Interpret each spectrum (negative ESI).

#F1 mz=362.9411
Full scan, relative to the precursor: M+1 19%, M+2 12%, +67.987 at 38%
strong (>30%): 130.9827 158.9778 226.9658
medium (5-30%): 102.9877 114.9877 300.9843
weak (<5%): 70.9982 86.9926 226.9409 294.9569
Reads as inorganic or metal-containing ion. RT = 11.4 min Collision energy 40.

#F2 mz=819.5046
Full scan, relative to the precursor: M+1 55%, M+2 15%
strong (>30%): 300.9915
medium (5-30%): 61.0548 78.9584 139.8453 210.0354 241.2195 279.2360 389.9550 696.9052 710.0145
Ion formula probably C42H76O13P-. A better scan would help confirm this. RT = 11.4 min Collision energy 40.

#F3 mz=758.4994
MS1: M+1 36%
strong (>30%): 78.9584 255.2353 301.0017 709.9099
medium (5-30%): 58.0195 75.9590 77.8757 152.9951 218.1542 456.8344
Ion formula probably C40H73NO10P-. RT = 11.4 min Collision energy 40.

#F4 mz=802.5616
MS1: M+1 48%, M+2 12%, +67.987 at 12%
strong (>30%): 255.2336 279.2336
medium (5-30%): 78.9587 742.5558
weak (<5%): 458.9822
Composition C43H81NO10P-; not identified further. A better scan would help confirm this. RT = 11.4 min Collision energy 40.

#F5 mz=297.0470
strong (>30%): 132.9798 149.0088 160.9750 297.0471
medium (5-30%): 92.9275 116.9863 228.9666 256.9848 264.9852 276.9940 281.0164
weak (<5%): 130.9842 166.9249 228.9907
Reads as inorganic or metal-containing ion. A better scan would help confirm this. The spectrum may be mixed. RT = 11.4 min Collision energy 40.

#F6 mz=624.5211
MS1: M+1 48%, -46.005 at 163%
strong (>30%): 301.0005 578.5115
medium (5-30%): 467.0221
Composition C37H70NO6-; not identified further. RT = 11.4 min Collision energy 40.

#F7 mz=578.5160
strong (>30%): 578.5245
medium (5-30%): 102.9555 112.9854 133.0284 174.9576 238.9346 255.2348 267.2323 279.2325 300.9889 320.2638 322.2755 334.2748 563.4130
No confident formula. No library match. The spectrum may be mixed. RT = 11.4 min Collision energy 40.

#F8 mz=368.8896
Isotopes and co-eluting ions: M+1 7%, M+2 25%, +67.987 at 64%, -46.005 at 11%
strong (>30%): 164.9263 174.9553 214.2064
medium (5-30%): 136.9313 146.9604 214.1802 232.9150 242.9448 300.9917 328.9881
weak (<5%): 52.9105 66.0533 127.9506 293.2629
Reads as inorganic or metal-containing ion. RT = 11.4 min Collision energy 40.

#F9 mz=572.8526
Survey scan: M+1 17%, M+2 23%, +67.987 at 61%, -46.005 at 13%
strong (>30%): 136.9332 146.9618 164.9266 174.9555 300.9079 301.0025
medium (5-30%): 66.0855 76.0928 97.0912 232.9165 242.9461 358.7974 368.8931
Reads as inorganic or metal-containing ion. A better scan would help confirm this. RT = 11.4 min Collision energy 40.

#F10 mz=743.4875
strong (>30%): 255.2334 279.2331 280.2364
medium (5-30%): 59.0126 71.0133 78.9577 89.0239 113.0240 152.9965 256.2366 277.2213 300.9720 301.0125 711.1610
Ion formula probably C40H72O10P-. The spectrum may be mixed. RT = 11.4 min Collision energy 40.

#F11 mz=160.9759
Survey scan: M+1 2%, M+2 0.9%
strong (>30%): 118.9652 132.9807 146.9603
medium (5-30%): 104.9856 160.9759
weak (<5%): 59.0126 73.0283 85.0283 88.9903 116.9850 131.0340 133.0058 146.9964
Neutral losses: CO to 132.9807, C2H2O to 118.9652. No confident formula. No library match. RT = 11.4 min Collision energy 40.

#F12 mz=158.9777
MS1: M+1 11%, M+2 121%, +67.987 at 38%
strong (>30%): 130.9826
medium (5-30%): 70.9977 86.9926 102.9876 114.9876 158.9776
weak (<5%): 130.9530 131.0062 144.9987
Neutral losses: CO to 130.9826, CO2 to 114.9876. No confident formula. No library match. RT = 11.4 min Collision energy 40.

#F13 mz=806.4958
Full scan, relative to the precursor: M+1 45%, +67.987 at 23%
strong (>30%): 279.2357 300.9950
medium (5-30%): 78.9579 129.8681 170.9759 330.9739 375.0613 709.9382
Ion formula probably C44H73NO10P-. A better scan would help confirm this. RT = 11.4 min Collision energy 40.

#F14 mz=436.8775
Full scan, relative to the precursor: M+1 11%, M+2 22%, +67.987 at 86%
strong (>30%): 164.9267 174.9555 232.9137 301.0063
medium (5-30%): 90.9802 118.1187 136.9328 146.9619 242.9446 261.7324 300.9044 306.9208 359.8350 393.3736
Reads as inorganic or metal-containing ion. RT = 11.4 min Collision energy 40.

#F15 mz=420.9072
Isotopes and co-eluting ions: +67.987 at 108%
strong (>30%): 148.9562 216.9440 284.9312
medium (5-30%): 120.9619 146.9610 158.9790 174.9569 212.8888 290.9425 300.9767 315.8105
Reads as inorganic or metal-containing ion. RT = 11.5 min Collision energy 40.

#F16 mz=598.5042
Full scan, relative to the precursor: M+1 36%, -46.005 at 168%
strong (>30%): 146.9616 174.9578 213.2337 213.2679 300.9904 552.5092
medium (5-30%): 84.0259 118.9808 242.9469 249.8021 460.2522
Ion formula probably C35H68NO6-. This ion alone may not settle the call. Some main peaks are unassigned, so the spectrum may be mixed. RT = 11.5 min Collision energy 40.

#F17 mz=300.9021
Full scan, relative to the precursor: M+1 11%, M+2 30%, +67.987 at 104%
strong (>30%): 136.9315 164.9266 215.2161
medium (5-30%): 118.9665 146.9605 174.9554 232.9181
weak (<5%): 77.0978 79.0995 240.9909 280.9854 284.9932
Reads as inorganic or metal-containing ion. RT = 11.5 min Collision energy 40.

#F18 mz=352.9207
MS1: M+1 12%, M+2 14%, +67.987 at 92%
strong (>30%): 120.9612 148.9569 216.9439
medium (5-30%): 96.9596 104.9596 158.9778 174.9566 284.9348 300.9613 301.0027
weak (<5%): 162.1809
Reads as inorganic or metal-containing ion. RT = 11.5 min Collision energy 40.

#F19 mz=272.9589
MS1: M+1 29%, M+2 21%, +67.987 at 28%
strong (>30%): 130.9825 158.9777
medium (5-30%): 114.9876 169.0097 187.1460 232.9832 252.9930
Reads as inorganic or metal-containing ion. RT = 11.5 min Collision energy 40.

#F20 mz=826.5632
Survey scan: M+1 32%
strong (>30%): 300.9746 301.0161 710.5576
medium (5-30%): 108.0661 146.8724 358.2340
Ion formula probably C45H81NO10P-. RT = 11.5 min Collision energy 40.
Fragment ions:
  m/z 108.0661 C3H10NO3-
  m/z 300.9746 C10H6O9P-
  m/z 358.2340 C15H37NO6P-
  m/z 710.5576 C42H79O6P-•

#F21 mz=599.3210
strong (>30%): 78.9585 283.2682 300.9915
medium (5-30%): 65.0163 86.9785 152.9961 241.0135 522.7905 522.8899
Composition C27H52O12P-; not identified further. The spectrum may be mixed. RT = 11.5 min Collision energy 40.

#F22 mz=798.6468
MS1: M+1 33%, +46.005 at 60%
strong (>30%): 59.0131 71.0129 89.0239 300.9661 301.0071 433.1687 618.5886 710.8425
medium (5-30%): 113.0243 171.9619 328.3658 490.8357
Ion formula probably C46H88NO9-. RT = 11.5 min Collision energy 40.

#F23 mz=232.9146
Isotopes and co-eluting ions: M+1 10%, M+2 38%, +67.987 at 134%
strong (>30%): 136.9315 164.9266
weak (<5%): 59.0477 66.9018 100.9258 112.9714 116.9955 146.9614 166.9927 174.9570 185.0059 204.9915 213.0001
Reads as inorganic or metal-containing ion. RT = 11.5 min Collision energy 40.

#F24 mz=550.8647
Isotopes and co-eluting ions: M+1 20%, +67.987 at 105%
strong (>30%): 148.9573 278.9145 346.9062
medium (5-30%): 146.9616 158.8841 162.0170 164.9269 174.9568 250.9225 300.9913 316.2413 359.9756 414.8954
Reads as inorganic or metal-containing ion. RT = 11.5 min Collision energy 40.

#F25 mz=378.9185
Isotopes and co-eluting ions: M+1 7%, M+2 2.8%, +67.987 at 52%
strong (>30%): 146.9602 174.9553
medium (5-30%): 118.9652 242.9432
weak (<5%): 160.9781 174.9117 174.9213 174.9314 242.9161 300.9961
Reads as inorganic or metal-containing ion. RT = 11.5 min Collision energy 40.

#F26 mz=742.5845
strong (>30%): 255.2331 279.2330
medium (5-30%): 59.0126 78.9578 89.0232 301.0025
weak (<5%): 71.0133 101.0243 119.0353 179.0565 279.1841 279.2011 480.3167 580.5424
Ion formula probably C42H80NO9-. The spectrum may be mixed. RT = 11.5 min Collision energy 40.

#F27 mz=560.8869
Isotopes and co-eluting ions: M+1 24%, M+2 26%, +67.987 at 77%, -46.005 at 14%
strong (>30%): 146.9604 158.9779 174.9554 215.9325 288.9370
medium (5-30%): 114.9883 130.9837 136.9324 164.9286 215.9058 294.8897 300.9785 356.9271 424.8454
Reads as inorganic or metal-containing ion. RT = 11.5 min Collision energy 40.

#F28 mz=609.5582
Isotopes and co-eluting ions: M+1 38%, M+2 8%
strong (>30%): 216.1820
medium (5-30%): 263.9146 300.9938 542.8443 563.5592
Tentatively N-[12-(dodecanoylamino)dodecyl]dodecanamide, CCCCCCCCCCCC(=O)NCCCCCCCCCCCCNC(=O)CCCCCCCCCCC or a related isomer (C36H72N2O2, [M+HCOO]-). A better scan would help confirm this. RT = 11.5 min Collision energy 40.
Ranked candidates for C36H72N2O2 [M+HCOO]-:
  N-[4-(hexadecanoylamino)butyl]hexadecanamide, CCCCCCCCCCCCCCCC(=O)NCCCCNC(=O)CCCCCCCCCCCCCCC 10%
  N-[2-(hexadecanoylamino)ethyl]octadecanamide, CCCCCCCCCCCCCCCCCC(=O)NCCNC(=O)CCCCCCCCCCCCCCC 4%
  N-[12-(dodecanoylamino)dodecyl]dodecanamide, CCCCCCCCCCCC(=O)NCCCCCCCCCCCCNC(=O)CCCCCCCCCCC 3%
  not listed 83%

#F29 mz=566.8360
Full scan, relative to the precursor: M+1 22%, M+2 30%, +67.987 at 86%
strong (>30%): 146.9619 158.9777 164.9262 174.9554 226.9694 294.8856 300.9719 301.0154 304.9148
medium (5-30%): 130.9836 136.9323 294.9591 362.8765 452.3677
Reads as inorganic or metal-containing ion. RT = 11.5 min Collision energy 40.

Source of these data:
Source: Triticum aestivum
Instrument: Thermo Q Exactive HF-X Orbitrap
Run details: strain: Zhengmai 7698; method: negative polarity, C18; extract: 80% methanol; material: grain; chromatography: Reversed phase; Thermo Hypersil GOLD C18 (100 x 2.1mm, 1.9um); cultivar: ZM7698
Dataset: Comparative untargeted metabolomics analysis the wheat grains in cultivars zhengmai 7698 and zhoumai 22
Accession: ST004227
